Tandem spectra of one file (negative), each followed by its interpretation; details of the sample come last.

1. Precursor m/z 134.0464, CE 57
strong (>30%): 134.047 [C5H4N5- precursor]
medium (5-30%): 92.024 [C4H2N3- (loss of CH2N2)] 107.035 [C4H3N4- (loss of HCN)]
weak (<5%): 51.003 52.027 65.013 [C3HN2- (loss of C2H3N3)] 95.968
Annotation: [M-H]- of C5H5N5; best candidate, uncertain: Adenine, Nc1nc[nH]c2ncnc1-2. A better scan would help confirm this. Retention time: 1.7 min.
Possible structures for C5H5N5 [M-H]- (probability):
- 61% Adenine, Nc1nc[nH]c2ncnc1-2
- 39% not listed

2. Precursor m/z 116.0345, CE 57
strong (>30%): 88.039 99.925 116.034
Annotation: Composition C4H6NO3-; not identified further. Retention time: 1.7 min.

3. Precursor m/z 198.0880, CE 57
strong (>30%): 127.050 [C5H7N2O2- (loss of C3H5NO)] 139.051 [C6H7N2O2- (loss of C2H5NO)]
medium (5-30%): 85.942 99.939 113.035 [C4H5N2O2- (loss of C4H7NO)]
Annotation: Tentative composition C8H12N3O3-. Retention time: 1.8 min.
Possible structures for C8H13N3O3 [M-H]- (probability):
- 10% C=C(NC(C)=O)C(=O)NC(C)C(N)=O (in silico)
- 9% 3-[(2S,5S)-5-methyl-3,6-dioxopiperazin-2-yl]propanamide, CC1NC(=O)C(CCC(N)=O)NC1=O
- 3% gamma-Glutamyl-beta-aminopropiononitrile, N#CCCNC(=O)CCC(N)C(=O)O
- 78% not listed

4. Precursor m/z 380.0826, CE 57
strong (>30%): 68.995 [CF3-] 112.985 [C2F3O2-]
medium (5-30%): 63.956 253.051 309.332
Annotation: [M+CF3COO]- of C10H13N5O4, probably Adenosine, Nc1ncnc2c1ncn2C1OC(CO)C(O)C1O. This ion alone may not settle the call. Retention time: 1.7 min.

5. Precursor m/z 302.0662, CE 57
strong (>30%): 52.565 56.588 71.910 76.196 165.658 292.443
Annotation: Composition C10H13ClN5O4-; not identified further. This ion alone may not settle the call. Some main peaks are unassigned, so the spectrum may be mixed. Retention time: 1.7 min.

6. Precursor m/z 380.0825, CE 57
strong (>30%): 68.995 [CF3-] 112.985 [C2F3O2-]
medium (5-30%): 57.593 66.791 138.619 179.793 250.392 302.551
Annotation: [M+CF3COO]- of C10H13N5O4, probably Adenosine, Nc1ncnc2c1ncn2C1OC(CO)C(O)C1O. This ion alone may not settle the call. Retention time: 1.8 min.

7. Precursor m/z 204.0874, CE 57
strong (>30%): 72.008 [C2H2NO2- (loss of C6H12O3)]
medium (5-30%): 55.018 [C3H3O- (loss of C5H11NO4)] 80.964 87.044 [C4H7O2- (loss of C4H7NO3)] 100.040 [C4H6NO2- (loss of C4H8O3)] 122.024 [C6H4NO2- (loss of C2H10O3)] 128.035 [C5H6NO3- (loss of C3H8O2)] 128.071 [C6H10NO2- (loss of C2H4O3)] 204.087 [C8H14NO5- precursor]
weak (<5%): 79.956 106.859 109.890
Annotation: Likely formula C8H15NO5 ([M-H]-, ion C8H14NO5-). Likely class: Carboxylic acids and derivatives. Retention time: 1.7 min.
Possible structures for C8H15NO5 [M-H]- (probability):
- 19% COC(=O)C(C)NC(C(=O)O)C(C)O (in silico)
- 6% 3-hydroxy-2-(2-methoxypropanoylamino)butanoic acid, COC(C)C(=O)NC(C(=O)O)C(C)O
- 3% CC1(C)OCC(C(O)C(N)C(=O)O)O1
- 72% not listed

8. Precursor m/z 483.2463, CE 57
strong (>30%): 241.119
medium (5-30%): 59.744 67.175 78.863 82.029 [C4H4NO-] 188.659 197.129 [C10H17N2O2-]
Annotation: Tentative composition C22H35N4O8-. Retention time: 1.7 min.

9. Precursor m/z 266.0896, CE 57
strong (>30%): 134.046 [C5H4N5- deprotonated adenine]
medium (5-30%): 107.035 266.089 [C10H12N5O4- precursor]
weak (<5%): 92.024 [C4H2N3- (loss of C6H10N2O4)] 134.022
Annotation: [M-H]- of C10H13N5O4, probably Adenosine, Nc1ncnc2c1ncn2C1OC(CO)C(O)C1O. Retention time: 1.7 min.
Possible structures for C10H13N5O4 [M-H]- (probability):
- 78% Adenosine, Nc1ncnc2c1ncn2C1OC(CO)C(O)C1O
- 22% not listed

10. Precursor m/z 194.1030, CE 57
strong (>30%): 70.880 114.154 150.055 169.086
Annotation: Tentative composition C7H16NO5-. Some main peaks are unassigned, so the spectrum may be mixed. Retention time: 1.8 min.

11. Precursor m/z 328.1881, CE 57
strong (>30%): 129.103 [C6H13N2O- (loss of C9H13NO4)] 328.188 [C15H26N3O5- precursor]
medium (5-30%): 84.006 104.934 116.071 [C5H10NO2-] 262.754
Annotation: Tentative composition C15H26N3O5-. Retention time: 1.8 min.

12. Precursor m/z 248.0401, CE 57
strong (>30%): 68.995 [CF3- (loss of C6H5N5O2)] 112.985 [C2F3O2- (loss of C5H5N5)]
weak (<5%): 71.002 84.007 119.129 128.863 175.120
Annotation: [M+CF3COO]- of C5H5N5, probably Adenine, Nc1nc[nH]c2ncnc1-2. This ion alone may not settle the call. Retention time: 1.7 min.

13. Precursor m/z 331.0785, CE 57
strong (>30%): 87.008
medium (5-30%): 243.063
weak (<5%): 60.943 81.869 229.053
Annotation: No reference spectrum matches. Candidate ion formulas, none certain: C10H20O10P- (78% of fragment height); C12H15N2O9- (78% of fragment height). If right, neutral C10H21O10P, [M-H]-. Under C10H20O10P-: main product ions: 243.063 C7H16O7P-, 87.008 C3H3O3-. Retention time: 1.7 min.

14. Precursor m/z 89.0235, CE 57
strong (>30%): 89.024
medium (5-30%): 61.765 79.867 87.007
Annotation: Composition C3H5O3-; not identified further. A better scan would help confirm this. Retention time: 1.7 min.

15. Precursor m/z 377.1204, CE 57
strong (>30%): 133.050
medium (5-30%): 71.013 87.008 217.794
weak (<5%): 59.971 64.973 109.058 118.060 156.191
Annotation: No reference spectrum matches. No confident formula. Retention time: 1.7 min.

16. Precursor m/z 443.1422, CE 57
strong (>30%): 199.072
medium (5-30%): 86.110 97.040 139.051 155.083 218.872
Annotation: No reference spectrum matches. Candidate ion formulas, none certain: C17H23N4O10- (90% of fragment height). Retention time: 1.7 min.

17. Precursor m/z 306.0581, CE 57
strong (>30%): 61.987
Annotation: Reads as inorganic or metal-containing ion. Retention time: 1.7 min.

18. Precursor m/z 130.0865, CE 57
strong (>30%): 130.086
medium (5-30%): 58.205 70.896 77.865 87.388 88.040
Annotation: Composition C6H12NO2-; not identified further. A better scan would help confirm this. Retention time: 1.7 min.

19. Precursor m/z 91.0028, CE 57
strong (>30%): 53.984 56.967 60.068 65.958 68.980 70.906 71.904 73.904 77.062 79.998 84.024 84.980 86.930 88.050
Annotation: Reads as inorganic or metal-containing ion. Retention time: 1.8 min.

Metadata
Mass spectrometer: Thermo Q Exactive HF hybrid Orbitrap
Treatment: Memantinehydrochloride
Material: bacterial growth medium
Run type: medium control
Medium: Brain Heart Infusion
Dose: 20 µM
Sample metadata: sample source: bacterial growth media
Data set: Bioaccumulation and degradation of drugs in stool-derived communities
